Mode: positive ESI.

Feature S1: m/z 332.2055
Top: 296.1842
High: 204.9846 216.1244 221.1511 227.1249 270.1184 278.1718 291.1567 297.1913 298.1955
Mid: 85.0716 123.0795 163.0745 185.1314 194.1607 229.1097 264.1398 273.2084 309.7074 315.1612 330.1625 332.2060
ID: Mass differences fit 2 H2O to 296.1842, 3 H2O to 278.1718. Elutes at 3.1 min.

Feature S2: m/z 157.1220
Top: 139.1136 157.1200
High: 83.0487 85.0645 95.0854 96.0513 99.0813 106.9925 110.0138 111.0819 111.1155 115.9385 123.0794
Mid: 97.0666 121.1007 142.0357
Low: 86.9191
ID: Mass differences fit 2 H2O to 121.1007, CH2O2 to 111.1155. Small ions: 99.0813 C6H11O+, 95.0854 C7H11+. Elutes at 3.4 min.

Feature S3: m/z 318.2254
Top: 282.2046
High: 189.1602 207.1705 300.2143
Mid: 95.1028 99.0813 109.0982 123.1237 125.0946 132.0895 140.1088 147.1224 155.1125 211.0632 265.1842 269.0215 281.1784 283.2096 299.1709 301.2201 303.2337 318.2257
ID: Mass differences fit H2O to 300.2143, 2 H2O to 282.2046. Small ions: 99.0813 C6H11O+. Elutes at 3.4 min.

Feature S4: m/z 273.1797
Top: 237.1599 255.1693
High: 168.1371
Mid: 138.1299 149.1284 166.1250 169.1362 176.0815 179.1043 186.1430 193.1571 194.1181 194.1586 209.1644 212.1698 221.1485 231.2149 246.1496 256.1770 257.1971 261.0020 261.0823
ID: Mass differences fit H2O to 255.1693, CH2O2 + H2O to 209.1644. Small ions: 149.1284 C6H17N2O2+. Elutes at 3.5 min.

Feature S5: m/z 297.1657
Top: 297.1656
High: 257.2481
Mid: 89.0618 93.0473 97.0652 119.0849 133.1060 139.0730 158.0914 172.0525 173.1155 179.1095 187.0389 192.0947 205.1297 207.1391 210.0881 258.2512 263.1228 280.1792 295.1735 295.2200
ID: Small ions: 119.0849 C9H11+, 97.0652 C6H9O+. Elutes at 3.7 min.

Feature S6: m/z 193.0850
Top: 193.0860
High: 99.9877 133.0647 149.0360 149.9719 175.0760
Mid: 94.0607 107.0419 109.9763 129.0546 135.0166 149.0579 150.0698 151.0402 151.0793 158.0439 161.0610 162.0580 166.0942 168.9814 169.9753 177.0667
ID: The ion is C11H13O3+. This scan alone may not settle the call. Elutes at 3.8 min.

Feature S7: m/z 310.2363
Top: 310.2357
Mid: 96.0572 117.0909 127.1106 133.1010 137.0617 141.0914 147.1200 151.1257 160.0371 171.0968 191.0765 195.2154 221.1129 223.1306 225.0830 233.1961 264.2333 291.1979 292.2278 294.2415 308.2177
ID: Best ion formula, uncertain: C18H32NO3+. This scan alone may not settle the call. Elutes at 3.8 min.

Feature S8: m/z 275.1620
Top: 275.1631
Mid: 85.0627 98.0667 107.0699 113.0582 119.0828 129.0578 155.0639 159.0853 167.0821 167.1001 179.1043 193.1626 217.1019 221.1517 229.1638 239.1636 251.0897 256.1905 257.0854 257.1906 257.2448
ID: Small ions: 107.0699 C4H11O3+. Elutes at 3.9 min.

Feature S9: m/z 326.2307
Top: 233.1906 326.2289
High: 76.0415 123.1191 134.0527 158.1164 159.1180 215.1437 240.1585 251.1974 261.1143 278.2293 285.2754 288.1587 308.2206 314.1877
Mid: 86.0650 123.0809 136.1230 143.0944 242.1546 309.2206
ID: Mass differences fit H2O to 308.2206, C2H5NO2 to 251.1974. Small ions: 123.0809 C8H11O+. Elutes at 3.9 min.

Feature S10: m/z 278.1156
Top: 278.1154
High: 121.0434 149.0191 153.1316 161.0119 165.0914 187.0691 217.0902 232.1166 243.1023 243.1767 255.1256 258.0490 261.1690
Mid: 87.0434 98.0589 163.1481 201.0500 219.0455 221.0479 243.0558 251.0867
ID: The ion is C16H17NNaO2+. Another ion of the same compound would help confirm this. Much of the strong signal is not assigned to this ion. Elutes at 4.0 min.

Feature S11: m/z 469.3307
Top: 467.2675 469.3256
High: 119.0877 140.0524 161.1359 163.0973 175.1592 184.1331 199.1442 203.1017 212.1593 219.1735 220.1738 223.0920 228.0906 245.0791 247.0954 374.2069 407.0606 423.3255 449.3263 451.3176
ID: Mass differences fit H2O to 451.3176, CH2O2 to 423.3255. Elutes at 4.1 min.

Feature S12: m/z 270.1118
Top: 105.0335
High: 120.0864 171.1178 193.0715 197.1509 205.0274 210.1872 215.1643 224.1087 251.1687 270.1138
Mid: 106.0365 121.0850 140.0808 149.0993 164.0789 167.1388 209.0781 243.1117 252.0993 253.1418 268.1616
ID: Small ions: 171.1178 C13H15+, 121.0850 C5H13O3+. Formula candidates: C16H16NO3+ (20% of fragment height). Elutes at 4.2 min.

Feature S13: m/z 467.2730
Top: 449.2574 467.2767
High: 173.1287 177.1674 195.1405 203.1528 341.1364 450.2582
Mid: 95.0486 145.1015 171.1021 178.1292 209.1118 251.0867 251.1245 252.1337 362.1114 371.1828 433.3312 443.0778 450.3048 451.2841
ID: Small ions: 171.1021 C9H15O3+, 145.1015 C11H13+. Elutes at 4.2 min.

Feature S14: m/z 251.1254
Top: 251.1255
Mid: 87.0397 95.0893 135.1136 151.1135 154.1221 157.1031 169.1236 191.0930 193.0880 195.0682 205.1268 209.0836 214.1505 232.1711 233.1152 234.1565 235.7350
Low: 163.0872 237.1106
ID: Best ion formula, uncertain: C12H20NaO4+. This scan alone may not settle the call. Elutes at 4.3 min.

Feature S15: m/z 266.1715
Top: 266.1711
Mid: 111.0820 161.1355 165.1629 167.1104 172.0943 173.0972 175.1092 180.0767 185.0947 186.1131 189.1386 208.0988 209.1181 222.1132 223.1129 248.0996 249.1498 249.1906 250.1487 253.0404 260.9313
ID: Best ion formula, uncertain: C13H25NNaO3+. Another ion of the same compound would help confirm this. Elutes at 4.3 min.

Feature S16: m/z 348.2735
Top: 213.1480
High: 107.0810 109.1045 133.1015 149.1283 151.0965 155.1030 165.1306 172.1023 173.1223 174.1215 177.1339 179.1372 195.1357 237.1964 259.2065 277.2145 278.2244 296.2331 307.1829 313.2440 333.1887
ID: Best ion formula, uncertain: C18H38NO5+. This scan alone may not settle the call. Much of the strong signal is not assigned to this ion. Elutes at 4.4 min.

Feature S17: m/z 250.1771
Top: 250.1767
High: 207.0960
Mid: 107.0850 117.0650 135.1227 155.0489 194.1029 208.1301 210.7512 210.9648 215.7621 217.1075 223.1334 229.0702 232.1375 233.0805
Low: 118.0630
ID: Best ion formula, uncertain: C13H25NNaO2+. Another ion of the same compound would help confirm this. Elutes at 4.6 min.

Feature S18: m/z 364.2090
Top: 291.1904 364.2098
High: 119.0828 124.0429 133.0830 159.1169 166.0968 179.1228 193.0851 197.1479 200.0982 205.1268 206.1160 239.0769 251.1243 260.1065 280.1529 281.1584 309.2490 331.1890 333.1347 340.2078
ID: Best ion formula, uncertain: C18H31NNaO5+. Another ion of the same compound would help confirm this. Elutes at 4.7 min.

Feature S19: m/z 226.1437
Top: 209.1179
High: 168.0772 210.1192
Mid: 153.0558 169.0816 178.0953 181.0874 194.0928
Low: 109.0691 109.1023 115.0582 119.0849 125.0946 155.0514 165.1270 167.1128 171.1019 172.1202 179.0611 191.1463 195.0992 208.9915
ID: The ion is C12H20NO3+. This scan alone may not settle the call. Elutes at 5.0 min.
Annotated peaks: 165.1270 C11H17O+ loss of CH3NO2; 168.0772 C9H12O3+•; 194.0928 C11H14O3+•; 209.1179 C12H17O3+ loss of NH3

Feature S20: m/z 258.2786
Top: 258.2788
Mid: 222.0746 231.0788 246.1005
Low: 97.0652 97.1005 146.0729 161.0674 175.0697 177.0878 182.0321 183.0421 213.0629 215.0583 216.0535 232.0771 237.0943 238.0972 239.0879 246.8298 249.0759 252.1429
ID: Not annotated. Elutes at 5.0 min.

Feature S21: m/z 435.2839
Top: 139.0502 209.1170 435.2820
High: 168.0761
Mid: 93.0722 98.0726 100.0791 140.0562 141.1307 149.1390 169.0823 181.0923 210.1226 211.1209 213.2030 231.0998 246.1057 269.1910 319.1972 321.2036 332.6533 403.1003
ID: Small ions: 168.0761 C7H10N3O2+, 149.1390 C5H17N4O+. Elutes at 5.0 min.

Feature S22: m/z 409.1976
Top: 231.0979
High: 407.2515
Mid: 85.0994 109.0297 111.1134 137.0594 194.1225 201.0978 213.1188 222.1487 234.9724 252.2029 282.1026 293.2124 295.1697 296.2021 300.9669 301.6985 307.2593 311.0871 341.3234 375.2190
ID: Unknown. Elutes at 5.1 min.

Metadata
Species: Homo sapiens
Mass spectrometer: maXis
Preparation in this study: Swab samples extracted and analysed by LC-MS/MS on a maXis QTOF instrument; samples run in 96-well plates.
This injection: material: skin of right hand
Dataset: Amazon skin and environmental samples
